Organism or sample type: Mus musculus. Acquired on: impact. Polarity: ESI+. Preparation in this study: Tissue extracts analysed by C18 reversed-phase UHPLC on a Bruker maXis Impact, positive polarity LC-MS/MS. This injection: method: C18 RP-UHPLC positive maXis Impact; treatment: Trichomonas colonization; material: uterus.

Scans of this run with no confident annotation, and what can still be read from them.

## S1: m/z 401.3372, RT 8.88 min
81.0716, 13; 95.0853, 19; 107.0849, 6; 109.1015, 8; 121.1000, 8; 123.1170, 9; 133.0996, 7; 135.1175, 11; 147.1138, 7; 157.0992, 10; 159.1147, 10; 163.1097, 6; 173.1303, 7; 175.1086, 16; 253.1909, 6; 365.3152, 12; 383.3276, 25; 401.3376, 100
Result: Ion formula probably C22H45N2O4+. This spectrum alone may not be enough to confirm it. Confidence 0.60.
Annotated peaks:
  95.0853: C7H11+
  107.0849: C8H11+
  109.1015: C8H13+
  123.1170: C9H15+
  135.1175: C10H15+
  147.1138: C6H15N2O2+
  175.1086: C7H15N2O3+
  365.3152: C22H41N2O2+ loss of 2 H2O
  383.3276: C22H43N2O3+ loss of H2O
  401.3376: C22H45N2O4+ precursor
Structure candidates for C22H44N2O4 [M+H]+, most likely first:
  CCCCCCCCCCCCCCCC(=O)NCCN(CCO)CC(=O)O: 0.29
  other: 0.71

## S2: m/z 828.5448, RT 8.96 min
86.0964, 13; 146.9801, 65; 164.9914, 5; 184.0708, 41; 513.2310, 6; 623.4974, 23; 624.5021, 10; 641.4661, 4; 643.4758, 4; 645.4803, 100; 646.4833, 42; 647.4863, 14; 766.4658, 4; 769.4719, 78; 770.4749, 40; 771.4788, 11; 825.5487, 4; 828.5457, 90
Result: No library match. Formula: undetermined. Precursor loses C3H9N to 769.4719. Fragments with one fitting formula: 86.0964 C5H12N+.

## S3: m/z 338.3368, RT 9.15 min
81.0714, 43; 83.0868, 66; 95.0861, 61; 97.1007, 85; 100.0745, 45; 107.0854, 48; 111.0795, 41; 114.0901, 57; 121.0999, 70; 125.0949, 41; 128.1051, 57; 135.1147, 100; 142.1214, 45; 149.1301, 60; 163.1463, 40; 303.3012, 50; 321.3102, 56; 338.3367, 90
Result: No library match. Formula: undetermined. Precursor loses NH3 to 321.3102, H2O + NH3 to 303.3012. Fragments with one fitting formula: 107.0854 C8H11+, 97.1007 C7H13+, 95.0861 C7H11+.
